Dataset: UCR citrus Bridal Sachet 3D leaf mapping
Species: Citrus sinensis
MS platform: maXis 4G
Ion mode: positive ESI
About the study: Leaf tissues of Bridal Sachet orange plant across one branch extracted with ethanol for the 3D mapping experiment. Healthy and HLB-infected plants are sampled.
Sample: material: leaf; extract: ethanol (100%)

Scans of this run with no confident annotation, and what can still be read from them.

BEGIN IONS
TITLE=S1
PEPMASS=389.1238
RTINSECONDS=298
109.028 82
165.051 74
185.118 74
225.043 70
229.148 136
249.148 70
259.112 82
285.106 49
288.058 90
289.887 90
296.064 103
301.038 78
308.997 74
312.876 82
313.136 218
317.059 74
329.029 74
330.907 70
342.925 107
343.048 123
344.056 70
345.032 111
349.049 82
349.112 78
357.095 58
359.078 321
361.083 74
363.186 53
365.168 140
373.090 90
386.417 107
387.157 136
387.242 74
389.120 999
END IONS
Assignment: Tentative composition C20H21O8+. A better scan would help confirm this.

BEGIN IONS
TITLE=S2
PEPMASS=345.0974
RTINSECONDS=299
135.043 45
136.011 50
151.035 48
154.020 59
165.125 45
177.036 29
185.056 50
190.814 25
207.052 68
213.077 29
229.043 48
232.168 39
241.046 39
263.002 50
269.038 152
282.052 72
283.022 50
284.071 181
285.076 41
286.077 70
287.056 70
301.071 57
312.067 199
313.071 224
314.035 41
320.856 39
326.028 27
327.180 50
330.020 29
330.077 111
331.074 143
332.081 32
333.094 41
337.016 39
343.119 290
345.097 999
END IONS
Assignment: Ion C18H17O7+, likely [M+H]+ of C18H16O7; structure open.

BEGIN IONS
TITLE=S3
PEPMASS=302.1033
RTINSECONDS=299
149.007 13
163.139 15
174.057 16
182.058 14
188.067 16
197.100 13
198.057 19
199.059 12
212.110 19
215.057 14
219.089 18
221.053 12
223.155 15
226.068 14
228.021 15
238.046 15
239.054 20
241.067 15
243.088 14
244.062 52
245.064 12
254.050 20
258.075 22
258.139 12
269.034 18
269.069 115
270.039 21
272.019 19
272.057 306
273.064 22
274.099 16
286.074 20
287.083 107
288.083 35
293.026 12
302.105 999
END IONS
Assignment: Candidate ion formulas, none certain: C13H20NO5S+, score 0.16. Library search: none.

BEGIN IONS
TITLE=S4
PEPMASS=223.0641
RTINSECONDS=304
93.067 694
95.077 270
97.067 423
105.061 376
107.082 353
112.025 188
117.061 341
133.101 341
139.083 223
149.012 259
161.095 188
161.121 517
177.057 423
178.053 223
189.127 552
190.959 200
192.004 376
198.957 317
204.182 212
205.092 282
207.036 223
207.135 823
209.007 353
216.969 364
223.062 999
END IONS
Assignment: Reads as calcium adduct ion (CaC10H15O3+). A better scan would help confirm this.

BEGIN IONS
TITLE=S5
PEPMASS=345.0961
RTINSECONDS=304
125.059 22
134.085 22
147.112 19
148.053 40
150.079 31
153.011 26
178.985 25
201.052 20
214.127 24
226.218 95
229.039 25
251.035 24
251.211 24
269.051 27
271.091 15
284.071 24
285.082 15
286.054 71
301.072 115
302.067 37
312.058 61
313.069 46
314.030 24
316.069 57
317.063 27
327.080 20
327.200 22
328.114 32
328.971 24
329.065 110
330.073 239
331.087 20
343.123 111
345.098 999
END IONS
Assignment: The ion is C18H17O7+. Possibly formed in the source.

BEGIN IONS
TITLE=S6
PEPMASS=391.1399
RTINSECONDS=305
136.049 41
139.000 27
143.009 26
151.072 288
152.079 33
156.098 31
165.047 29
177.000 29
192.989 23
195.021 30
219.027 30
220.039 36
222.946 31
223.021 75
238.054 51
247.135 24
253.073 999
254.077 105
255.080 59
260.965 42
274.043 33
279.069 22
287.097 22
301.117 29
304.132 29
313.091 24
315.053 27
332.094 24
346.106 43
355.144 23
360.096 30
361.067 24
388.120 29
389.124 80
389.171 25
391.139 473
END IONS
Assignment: Tentative composition C20H23O8+. A better scan would help confirm this.

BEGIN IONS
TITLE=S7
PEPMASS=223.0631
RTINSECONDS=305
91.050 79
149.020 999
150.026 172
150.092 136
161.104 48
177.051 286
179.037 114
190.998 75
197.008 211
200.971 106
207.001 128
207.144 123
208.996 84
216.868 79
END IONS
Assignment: Reads as calcium adduct ion (CaC10H15O3+). A better scan would help confirm this.

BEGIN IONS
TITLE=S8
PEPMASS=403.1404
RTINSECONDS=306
165.055 11 C9H9O3+
182.061 9
276.207 9
284.066 14
298.084 15
311.088 13 C18H15O5+ (loss of C3H8O3)
313.103 15 C18H17O5+ (loss of C3H6O3)
314.072 12
315.057 37
316.033 9
325.052 14
325.129 12
327.087 38 C18H15O6+ (loss of C3H8O2)
330.072 21
341.117 13
345.098 39 C18H17O7+ (loss of C3H6O)
355.084 32
356.087 22
357.061 16
357.101 16
358.102 11
361.143 9
369.098 33 C20H17O7+ (loss of CH6O)
370.105 38
371.120 13
372.100 13
373.042 15
373.092 163 C19H17O8+ (loss of C2H6)
374.043 12
374.091 35
375.097 15
379.399 10
387.105 36 C20H19O8+ (loss of CH4)
388.114 54
389.114 9
403.140 999 C21H23O8+ (precursor)
END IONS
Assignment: [M+H]+ of C21H22O8; probably Hexamethylquercetagetin, COc1ccc(-c2oc3cc(OC)c(OC)c(OC)c3c(=O)c2OC)cc1OC or a near isomer.
Candidates for C21H22O8 [M+H]+, with the chance of each: Hexamethylquercetagetin, COc1ccc(-c2oc3cc(OC)c(OC)c(OC)c3c(=O)c2OC)cc1OC: 0.46; COc1ccc(-c2oc3cc(OC)c(OC)c(OC)c3c(=O)c2OC)c(OC)c1 (in silico): 0.03; not listed: 0.51

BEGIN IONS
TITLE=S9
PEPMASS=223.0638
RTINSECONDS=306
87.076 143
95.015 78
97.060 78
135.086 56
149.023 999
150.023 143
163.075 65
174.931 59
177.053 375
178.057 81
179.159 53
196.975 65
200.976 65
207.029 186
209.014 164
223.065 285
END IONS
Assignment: Reads as calcium adduct ion (CaC10H15O3+).

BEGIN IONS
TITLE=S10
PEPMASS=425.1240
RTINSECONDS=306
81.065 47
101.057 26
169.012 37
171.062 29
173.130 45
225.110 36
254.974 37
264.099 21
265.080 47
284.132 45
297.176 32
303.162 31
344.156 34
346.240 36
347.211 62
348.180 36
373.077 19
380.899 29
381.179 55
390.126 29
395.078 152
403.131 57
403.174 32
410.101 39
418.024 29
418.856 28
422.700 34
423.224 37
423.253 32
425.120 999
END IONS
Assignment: The ion is C21H22NaO8+. A better scan would help confirm this.

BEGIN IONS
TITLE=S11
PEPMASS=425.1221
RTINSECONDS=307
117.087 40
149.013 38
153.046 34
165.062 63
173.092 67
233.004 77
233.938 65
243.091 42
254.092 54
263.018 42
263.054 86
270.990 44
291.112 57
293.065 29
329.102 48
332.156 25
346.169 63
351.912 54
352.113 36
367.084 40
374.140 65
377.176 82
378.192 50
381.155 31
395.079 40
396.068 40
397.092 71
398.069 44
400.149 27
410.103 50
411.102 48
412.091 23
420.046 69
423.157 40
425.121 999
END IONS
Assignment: The ion is C21H22NaO8+. A better scan would help confirm this.

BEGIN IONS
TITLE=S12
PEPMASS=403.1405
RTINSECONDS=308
145.020 24
166.087 23
183.028 91 C8H7O5+
191.066 22
192.074 19
197.049 20
211.024 109 C9H7O6+
213.088 22
226.005 23
226.048 58
227.051 40
231.057 20
241.071 751 C11H13O6+
242.076 60
284.076 23
297.077 22
298.082 19
311.089 32 C18H15O5+ (loss of C3H8O3)
315.051 22
316.049 19
317.100 20
339.120 17
345.104 29
349.237 20
355.080 27
361.053 20
369.096 34 C20H17O7+ (loss of CH6O)
370.100 27
373.093 192 C19H17O8+ (loss of C2H6)
374.096 50
387.112 81
388.119 37
389.131 34
390.119 22
401.108 19
403.139 999 C21H23O8+ (precursor)
END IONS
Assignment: [M+H]+ of C21H22O8; a weak lead is Nobiletin, COc1ccc(-c2cc(=O)c3c(OC)c(OC)c(OC)c(OC)c3o2)cc1OC or something close to it.
Candidates for C21H22O8 [M+H]+, with the chance of each: Nobiletin, COc1ccc(-c2cc(=O)c3c(OC)c(OC)c(OC)c(OC)c3o2)cc1OC: 0.10; 2-(2,6-dimethoxyphenyl)-5,6,7,8-tetramethoxychromen-4-one, COc1cccc(OC)c1-c1cc(=O)c2c(OC)c(OC)c(OC)c(OC)c2o1: 0.09; not listed: 0.81

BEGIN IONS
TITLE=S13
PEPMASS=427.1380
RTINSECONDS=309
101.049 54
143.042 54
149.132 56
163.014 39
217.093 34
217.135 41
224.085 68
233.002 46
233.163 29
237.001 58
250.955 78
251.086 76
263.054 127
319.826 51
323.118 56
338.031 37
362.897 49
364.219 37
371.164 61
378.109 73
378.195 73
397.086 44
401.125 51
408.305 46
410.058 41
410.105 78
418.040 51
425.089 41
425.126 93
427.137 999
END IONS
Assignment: Tentative composition C21H24NaO8+. A better scan would help confirm this.

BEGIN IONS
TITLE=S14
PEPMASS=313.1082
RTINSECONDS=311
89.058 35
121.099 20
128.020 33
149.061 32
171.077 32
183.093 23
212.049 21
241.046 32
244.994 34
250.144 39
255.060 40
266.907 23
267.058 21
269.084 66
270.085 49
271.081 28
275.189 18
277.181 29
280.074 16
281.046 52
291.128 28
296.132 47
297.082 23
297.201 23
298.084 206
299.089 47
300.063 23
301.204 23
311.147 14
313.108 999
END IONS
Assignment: The ion is C18H17O5+. A better scan would help confirm this.

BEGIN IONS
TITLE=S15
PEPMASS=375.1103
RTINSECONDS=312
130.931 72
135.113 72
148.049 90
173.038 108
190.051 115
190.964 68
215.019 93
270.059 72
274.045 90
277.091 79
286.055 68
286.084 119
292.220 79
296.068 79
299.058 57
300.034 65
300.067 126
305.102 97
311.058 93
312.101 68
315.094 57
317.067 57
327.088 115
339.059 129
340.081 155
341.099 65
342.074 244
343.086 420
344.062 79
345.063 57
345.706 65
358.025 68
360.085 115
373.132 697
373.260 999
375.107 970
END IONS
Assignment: The ion is C19H19O8+. A better scan would help confirm this. Much of the strong signal is not assigned to this ion.

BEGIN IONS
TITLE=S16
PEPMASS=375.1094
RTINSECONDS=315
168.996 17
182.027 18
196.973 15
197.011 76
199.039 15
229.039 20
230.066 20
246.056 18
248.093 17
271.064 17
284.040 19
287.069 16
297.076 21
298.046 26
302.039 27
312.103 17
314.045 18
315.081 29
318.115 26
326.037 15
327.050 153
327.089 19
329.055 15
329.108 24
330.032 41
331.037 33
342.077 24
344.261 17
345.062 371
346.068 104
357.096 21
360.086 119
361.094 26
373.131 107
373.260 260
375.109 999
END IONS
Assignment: The ion is C19H19O8+. A better scan would help confirm this.
